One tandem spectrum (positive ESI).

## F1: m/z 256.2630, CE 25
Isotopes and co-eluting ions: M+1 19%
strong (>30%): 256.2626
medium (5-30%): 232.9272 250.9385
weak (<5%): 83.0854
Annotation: Tentative composition C16H34NO+. This spectrum alone may not be enough to confirm it. RT = 1301 s

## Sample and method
Organism or sample type: Mus musculus
MS platform: Thermo Q Exactive Plus Orbitrap
Method: positive mode, reversed phase C18
Genotype: wild type
Treatment: 24 h fasting then N-acetylcysteine
Time: 3 h NAC
Material: liver
Sample: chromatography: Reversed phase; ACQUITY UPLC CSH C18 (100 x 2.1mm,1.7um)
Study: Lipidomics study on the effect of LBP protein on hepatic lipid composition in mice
